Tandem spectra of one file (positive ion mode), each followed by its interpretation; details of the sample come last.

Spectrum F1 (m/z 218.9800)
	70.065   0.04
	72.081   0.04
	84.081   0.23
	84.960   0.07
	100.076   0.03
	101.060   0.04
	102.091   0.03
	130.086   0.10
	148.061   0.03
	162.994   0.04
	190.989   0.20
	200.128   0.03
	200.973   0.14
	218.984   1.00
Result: Likely inorganic or metal-containing ion. This scan alone may not settle the call. Elutes at 0.2 min.

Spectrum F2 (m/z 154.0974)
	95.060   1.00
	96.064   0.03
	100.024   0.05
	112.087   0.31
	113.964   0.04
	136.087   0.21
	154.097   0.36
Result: Likely N-Acetylhistamine, CC(=O)NCCc1c[nH]cn1 (C7H11N3O, [M+H]+). Elutes at 0.3 min.
Ranked candidates for C7H11N3O [M+H]+: 0.88 N-Acetylhistamine, CC(=O)NCCc1c[nH]cn1; 0.12 something else
Peak formulas, by exact mass: 154.097 precursor; 136.087 C7H10N3+ loss of H2O; 112.087 C5H10N3+ loss of C2H2O; 95.060 C5H7N2+ from *CCc1c[nH]cn1

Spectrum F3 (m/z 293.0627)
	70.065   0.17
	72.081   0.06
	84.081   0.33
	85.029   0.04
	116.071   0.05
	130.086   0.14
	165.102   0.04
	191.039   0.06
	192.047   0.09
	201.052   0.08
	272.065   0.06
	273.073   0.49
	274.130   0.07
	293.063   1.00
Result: Small ions: 116.071 C5H10NO2+, 85.029 C4H5O2+, 84.081 C5H10N+, 72.081 C4H10N+, 70.065 C4H8N+. Elutes at 0.3 min.

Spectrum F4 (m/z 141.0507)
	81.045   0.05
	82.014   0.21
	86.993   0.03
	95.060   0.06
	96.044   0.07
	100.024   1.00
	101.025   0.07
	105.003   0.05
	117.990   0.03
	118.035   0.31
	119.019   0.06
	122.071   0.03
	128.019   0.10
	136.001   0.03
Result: Reads as magnesium adduct ion (MgC4H9N2O2+). Elutes at 0.2 min.

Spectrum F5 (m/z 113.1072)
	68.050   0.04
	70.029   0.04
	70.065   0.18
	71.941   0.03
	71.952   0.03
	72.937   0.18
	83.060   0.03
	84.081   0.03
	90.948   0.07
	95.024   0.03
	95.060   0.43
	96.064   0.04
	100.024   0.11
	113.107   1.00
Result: Ion C6H13N2+, likely [M+H]+ of C6H12N2; structure open. Elutes at 0.2 min.

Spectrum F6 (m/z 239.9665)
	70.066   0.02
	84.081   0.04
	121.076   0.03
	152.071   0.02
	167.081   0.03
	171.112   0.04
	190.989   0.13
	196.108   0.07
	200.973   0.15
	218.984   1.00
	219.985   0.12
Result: Likely inorganic or metal-containing ion. Elutes at 0.2 min.

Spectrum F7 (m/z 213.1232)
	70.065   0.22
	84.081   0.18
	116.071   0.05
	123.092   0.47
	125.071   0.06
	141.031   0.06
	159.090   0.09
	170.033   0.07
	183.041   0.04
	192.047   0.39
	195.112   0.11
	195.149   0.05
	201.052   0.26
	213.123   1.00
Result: Ion C10H17N2O3+, likely [M+H]+ of C10H16N2O3; structure open. Elutes at 0.3 min.
Peak formulas, by exact mass: 213.123 precursor; 195.112 C10H15N2O2+ loss of H2O; 125.071 C6H9N2O+ loss of C4H8O2; 123.092 C7H11N2+ loss of C3H6O3; 116.071 C5H10NO2+ loss of C5H7NO; 84.081 C5H10N+; 70.065 C4H8N+

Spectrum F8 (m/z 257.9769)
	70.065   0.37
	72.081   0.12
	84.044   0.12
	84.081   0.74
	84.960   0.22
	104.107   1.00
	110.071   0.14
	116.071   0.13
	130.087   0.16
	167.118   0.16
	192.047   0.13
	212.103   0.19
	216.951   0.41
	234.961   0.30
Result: Likely inorganic or metal-containing ion. This scan alone may not settle the call. Elutes at 0.2 min.

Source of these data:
Organism: Rattus norvegicus
Acquired on: Q Exactive
Preparation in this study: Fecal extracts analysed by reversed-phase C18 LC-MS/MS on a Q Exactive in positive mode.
Treatment: prebiotic diet
Material: feces
Project: ONR Primary - Rat - fecal
